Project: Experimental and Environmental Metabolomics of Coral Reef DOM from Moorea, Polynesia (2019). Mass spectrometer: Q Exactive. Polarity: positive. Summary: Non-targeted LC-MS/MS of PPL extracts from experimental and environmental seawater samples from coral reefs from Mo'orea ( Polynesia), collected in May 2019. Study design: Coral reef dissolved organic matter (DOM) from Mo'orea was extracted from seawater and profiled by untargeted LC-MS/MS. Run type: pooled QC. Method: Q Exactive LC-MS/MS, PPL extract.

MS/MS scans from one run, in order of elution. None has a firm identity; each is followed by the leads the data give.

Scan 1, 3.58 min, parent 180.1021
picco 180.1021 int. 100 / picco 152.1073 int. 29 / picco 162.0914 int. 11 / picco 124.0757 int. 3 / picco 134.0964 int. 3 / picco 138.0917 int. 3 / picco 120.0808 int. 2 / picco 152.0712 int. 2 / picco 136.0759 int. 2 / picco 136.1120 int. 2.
[M+H]+ of C10H13NO2, probably fusaric acid, CCCCc1ccc(C(=O)O)nc1.
Ranked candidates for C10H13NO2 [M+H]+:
  fusaric acid, CCCCc1ccc(C(=O)O)nc1: 86%
  none of these: 14%

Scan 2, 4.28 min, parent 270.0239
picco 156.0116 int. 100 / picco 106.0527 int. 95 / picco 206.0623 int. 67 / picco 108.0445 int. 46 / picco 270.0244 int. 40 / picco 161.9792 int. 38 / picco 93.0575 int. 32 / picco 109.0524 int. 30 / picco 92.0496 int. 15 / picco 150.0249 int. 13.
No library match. No confident formula. Low-mass fragments fit 108.0445 C6H6NO+.

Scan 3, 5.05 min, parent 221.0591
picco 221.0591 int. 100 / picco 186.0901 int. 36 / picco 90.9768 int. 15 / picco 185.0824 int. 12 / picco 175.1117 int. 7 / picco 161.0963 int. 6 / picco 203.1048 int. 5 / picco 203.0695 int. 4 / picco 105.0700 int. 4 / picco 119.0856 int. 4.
C10H10ClN4+; most likely C10H9ClN4 as [M+H]+. No structure assigned. A better scan would help confirm this.
Ranked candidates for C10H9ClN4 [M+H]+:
  4-N-(6-chloropyridazin-3-yl)benzene-1,4-diamine, Nc1ccc(Nc2ccc(Cl)nn2)cc1: 26%
  4-N-(5-chloropyrimidin-2-yl)benzene-1,4-diamine, Nc1ccc(Nc2ncc(Cl)cn2)cc1: 4%
  Nc1ccc(Nc2nccc(Cl)n2)cc1 (in silico): 3%
  none of these: 67%

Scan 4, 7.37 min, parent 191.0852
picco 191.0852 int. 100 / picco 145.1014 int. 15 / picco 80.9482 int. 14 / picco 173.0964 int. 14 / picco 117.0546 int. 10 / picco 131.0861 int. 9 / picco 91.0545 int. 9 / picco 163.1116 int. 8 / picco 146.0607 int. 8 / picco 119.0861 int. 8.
The ion is C15H11+. Possibly formed in the source.
